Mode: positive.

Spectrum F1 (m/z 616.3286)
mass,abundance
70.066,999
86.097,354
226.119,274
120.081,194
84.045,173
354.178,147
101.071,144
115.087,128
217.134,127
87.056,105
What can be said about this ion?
Low-mass fragments fit 120.081 C8H10N+, 115.087 C5H11N2O+, 101.071 C4H9N2O+, 87.056 C3H7N2O+, 86.097 C5H12N+, 84.045 C4H6NO+, 70.066 C4H8N+. Possible markers: 120.081 (phenylalanine immonium), 86.097 (leucine or isoleucine immonium), 84.045 (glutamate or glutamine fragment). Elutes at 3.7 min.

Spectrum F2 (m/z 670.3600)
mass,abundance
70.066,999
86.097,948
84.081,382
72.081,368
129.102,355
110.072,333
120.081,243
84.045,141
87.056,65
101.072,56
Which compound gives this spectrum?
Low-mass fragments fit 129.102 C6H13N2O+, 120.081 C8H10N+, 110.072 C5H8N3+, 101.072 C4H9N2O+, 87.056 C3H7N2O+, 86.097 C5H12N+, 84.081 C5H10N+, 84.045 C4H6NO+, 72.081 C4H10N+, 70.066 C4H8N+. Possible markers: 120.081 (phenylalanine immonium), 110.072 (histidine immonium), 86.097 (leucine or isoleucine immonium). Elutes at 3.8 min.

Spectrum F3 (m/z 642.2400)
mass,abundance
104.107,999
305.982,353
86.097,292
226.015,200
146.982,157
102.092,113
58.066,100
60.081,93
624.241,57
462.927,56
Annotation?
Low-mass fragments fit 104.107 C5H14NO+, 102.092 C5H12NO+, 86.097 C5H12N+, 60.081 C3H10N+, 58.066 C3H8N+. Possible markers: 104.107 (choline). Elutes at 5.9 min.

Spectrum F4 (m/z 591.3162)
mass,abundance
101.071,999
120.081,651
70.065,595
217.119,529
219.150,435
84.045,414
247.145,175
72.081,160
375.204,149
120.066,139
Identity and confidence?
Low-mass fragments fit 120.081 C8H10N+, 120.066 C4H10NO3+, 101.071 C4H9N2O+, 84.045 C4H6NO+, 72.081 C4H10N+, 70.065 C4H8N+. Possible markers: 120.081 (phenylalanine immonium), 84.045 (glutamate or glutamine fragment), 70.065 (proline immonium). Elutes at 2.0 min.

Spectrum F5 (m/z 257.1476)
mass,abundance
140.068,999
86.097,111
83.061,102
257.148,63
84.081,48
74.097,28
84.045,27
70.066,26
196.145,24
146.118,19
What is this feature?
Low-mass fragments fit 86.097 C5H12N+. Elutes at 1.9 min.

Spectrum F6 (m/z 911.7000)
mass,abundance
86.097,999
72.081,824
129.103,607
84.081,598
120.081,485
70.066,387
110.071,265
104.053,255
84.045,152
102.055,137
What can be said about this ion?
Low-mass fragments fit 129.103 C6H13N2O+, 120.081 C8H10N+, 110.071 C5H8N3+, 102.055 C4H8NO2+, 86.097 C5H12N+, 84.081 C5H10N+, 84.045 C4H6NO+, 72.081 C4H10N+, 70.066 C4H8N+. Possible markers: 120.081 (phenylalanine immonium), 110.071 (histidine immonium), 86.097 (leucine or isoleucine immonium). Elutes at 4.5 min.

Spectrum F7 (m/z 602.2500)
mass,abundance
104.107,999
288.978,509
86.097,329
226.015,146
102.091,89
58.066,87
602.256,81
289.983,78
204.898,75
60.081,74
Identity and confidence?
Low-mass fragments fit 104.107 C5H14NO+, 102.091 C5H12NO+, 86.097 C5H12N+, 60.081 C3H10N+, 58.066 C3H8N+. Possible markers: 104.107 (choline), 86.097 (leucine or isoleucine immonium). Elutes at 6.4 min.

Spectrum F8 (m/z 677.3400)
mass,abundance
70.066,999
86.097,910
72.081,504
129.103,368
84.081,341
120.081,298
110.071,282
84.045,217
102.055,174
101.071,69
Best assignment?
Low-mass fragments fit 129.103 C6H13N2O+, 120.081 C8H10N+, 110.071 C5H8N3+, 102.055 C4H8NO2+, 101.071 C4H9N2O+, 86.097 C5H12N+, 84.081 C5H10N+, 84.045 C4H6NO+, 72.081 C4H10N+, 70.066 C4H8N+. Possible markers: 120.081 (phenylalanine immonium), 110.071 (histidine immonium), 86.097 (leucine or isoleucine immonium). Elutes at 3.9 min.

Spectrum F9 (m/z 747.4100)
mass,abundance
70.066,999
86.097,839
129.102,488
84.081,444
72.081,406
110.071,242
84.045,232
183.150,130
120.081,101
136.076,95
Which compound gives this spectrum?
Low-mass fragments fit 136.076 C8H10NO+, 120.081 C8H10N+, 110.071 C5H8N3+, 86.097 C5H12N+, 84.081 C5H10N+, 84.045 C4H6NO+, 72.081 C4H10N+, 70.066 C4H8N+. Possible markers: 110.071 (histidine immonium), 86.097 (leucine or isoleucine immonium), 84.081 (lysine or pipecolate immonium). Elutes at 4.4 min.

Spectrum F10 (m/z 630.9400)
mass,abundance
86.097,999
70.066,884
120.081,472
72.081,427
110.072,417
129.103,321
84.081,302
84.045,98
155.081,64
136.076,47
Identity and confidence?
Low-mass fragments fit 155.081 C7H11N2O2+, 129.103 C6H13N2O+, 120.081 C8H10N+, 110.072 C5H8N3+, 86.097 C5H12N+, 84.081 C5H10N+, 84.045 C4H6NO+, 72.081 C4H10N+, 70.066 C4H8N+. Possible markers: 120.081 (phenylalanine immonium), 110.072 (histidine immonium), 86.097 (leucine or isoleucine immonium). Elutes at 4.0 min.

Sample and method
Sample origin: Mus musculus
MS platform: Q Exactive
Preparation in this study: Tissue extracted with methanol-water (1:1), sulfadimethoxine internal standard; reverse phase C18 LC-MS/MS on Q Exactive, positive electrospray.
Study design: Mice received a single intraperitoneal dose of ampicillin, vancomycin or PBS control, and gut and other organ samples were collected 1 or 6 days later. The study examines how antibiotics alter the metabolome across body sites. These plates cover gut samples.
Extract: methanol-water (1:1)
Method: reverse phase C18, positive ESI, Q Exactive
Study: ABX 3D Mouse Plates 1-16
Keywords: 3DMouse
Accession: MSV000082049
